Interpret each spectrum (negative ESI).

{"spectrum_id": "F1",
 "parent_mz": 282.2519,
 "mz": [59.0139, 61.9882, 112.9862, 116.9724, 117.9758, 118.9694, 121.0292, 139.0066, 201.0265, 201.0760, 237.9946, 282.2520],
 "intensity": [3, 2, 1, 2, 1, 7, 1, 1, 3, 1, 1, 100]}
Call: Ion formula probably C18H33O2-. The selected precursor is its M+1 isotope peak. It comes off at 1492 s. Collision energy 30.

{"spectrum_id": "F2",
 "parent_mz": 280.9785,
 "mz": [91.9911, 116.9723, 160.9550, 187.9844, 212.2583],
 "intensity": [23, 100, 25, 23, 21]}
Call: Reads as inorganic or metal-containing ion. Confidence 0.65. The spectrum may be mixed. It comes off at 1492 s. Collision energy 30.

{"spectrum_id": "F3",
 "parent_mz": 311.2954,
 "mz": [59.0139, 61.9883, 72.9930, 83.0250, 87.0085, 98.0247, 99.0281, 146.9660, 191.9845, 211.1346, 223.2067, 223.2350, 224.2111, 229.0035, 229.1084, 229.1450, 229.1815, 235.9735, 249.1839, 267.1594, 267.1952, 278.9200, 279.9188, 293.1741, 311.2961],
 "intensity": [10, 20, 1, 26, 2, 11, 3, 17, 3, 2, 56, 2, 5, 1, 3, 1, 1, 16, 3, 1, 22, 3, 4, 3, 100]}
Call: Ion formula probably C20H39O2-. This scan alone may not settle the call. The spectrum may be mixed. It comes off at 1493 s. Collision energy 30.

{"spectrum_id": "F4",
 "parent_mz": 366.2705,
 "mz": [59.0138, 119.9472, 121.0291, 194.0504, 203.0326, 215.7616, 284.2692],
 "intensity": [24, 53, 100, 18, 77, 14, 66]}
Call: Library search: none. No formula scored well. The spectrum may be mixed. It comes off at 1494 s. Collision energy 30.

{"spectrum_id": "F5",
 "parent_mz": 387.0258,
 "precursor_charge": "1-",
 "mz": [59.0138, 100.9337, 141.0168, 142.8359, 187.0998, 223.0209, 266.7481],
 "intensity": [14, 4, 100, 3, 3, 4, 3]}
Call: Likely salt cluster ion: C10H15O10Na4-. Confidence 0.86. It comes off at 1494 s. Collision energy 30.

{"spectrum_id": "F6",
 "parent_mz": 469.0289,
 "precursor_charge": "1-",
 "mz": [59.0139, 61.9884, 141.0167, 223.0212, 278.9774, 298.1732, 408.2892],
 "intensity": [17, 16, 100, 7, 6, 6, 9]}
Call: Likely salt cluster ion: C12H18O12Na5-. Confidence 0.92. It comes off at 1494 s. Collision energy 30.

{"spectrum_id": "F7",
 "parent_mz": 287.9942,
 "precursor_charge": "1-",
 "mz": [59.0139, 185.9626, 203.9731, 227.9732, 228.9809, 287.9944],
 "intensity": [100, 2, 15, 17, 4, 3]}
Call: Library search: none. Formula candidates: C8H8N3O5P2-, score 0.69; C6H11NO8PS-, score 0.20. If right, neutral C8H9N3O5P2, [M-H]-. Under C8H8N3O5P2-: main product ions: 227.9732 C6H4N3O3P2-, 203.9731 C4H4N3O3P2-, 59.0139 C2H3O2-. Precursor loses C2H4O2 to 227.9732. It comes off at 1495 s. Collision energy 30.

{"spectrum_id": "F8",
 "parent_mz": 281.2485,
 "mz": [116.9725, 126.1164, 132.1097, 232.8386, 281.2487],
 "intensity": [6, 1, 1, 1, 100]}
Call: Ion formula probably C18H33O2-. This scan alone may not settle the call. It comes off at 1495 s. Collision energy 30.

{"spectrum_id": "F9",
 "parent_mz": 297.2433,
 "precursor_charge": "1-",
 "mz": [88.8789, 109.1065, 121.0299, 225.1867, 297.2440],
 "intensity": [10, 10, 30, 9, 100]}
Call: The ion is C18H33O3-. The spectrum may be mixed. It comes off at 1495 s. Collision energy 30.

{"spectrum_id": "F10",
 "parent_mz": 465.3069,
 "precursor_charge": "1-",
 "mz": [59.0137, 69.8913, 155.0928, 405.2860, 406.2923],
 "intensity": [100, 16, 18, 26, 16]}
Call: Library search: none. Formula candidates: C23H45O9-, score 0.52. Under C23H45O9-: peaks explained: 405.2860 C21H41O7-, 59.0137 C2H3O2-. Precursor loses C2H4O2 to 405.2860. It comes off at 1495 s. Collision energy 30.

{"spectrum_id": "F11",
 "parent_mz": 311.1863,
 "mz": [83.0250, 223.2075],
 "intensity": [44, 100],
 "label": ["", "C15H27O- (loss of C2O4)"]}
Call: The ion is C17H27O5-. This scan alone may not settle the call. Confidence 0.93. The spectrum may be mixed. It comes off at 1495 s. Collision energy 30.

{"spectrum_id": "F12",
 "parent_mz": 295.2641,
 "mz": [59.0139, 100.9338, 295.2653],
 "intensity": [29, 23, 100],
 "label": ["C2H3O2-", "", "precursor"]}
Call: Ion formula probably C19H35O2-. This scan alone may not settle the call. Confidence 0.88. It comes off at 1496 s. Collision energy 30.

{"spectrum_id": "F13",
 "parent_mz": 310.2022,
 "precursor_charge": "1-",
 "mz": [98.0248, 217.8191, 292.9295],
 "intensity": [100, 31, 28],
 "label": ["C4H4NO2-", "", ""]}
Call: Ion C17H28NO4-, likely [M-H]- of C17H29NO4; structure open. This scan alone may not settle the call. Confidence 0.80. It comes off at 1496 s. Collision energy 30.

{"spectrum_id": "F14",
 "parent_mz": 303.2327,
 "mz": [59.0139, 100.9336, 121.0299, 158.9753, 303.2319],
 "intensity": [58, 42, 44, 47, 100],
 "label": ["C2H3O2-", "", "C7H5O2-", "", "precursor"]}
Call: Ion formula probably C20H31O2-. Confidence 0.69. It comes off at 1496 s. Collision energy 30.

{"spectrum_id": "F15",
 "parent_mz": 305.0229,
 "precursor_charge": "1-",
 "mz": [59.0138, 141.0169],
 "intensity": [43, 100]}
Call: Likely salt cluster ion: C8H12O8Na3-. Confidence 0.97. It comes off at 1496 s. Collision energy 30.

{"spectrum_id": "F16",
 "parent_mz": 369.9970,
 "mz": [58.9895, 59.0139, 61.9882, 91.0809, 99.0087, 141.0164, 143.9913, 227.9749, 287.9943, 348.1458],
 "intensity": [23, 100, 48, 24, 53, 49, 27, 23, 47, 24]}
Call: Likely magnesium adduct ion: MgC16H9NO6Cl-. Confidence 0.51. The spectrum may be mixed. It comes off at 1496 s. Collision energy 30.

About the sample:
Species: Caenorhabditis elegans
Mass spectrometer: Thermo Orbitrap ID-X Tribrid
Run details: material: whole worms (day 1 adults); medium: NGM plates with OP50, 51 mM NaCl; time: day 1 adult; method: negative mode lipidomics, C18; genotype: wild type; chromatography: Reversed phase; Thermo Accucore Vanquish C18+ UHPLC (100 x 2.1mm, 1.5um)
Dataset: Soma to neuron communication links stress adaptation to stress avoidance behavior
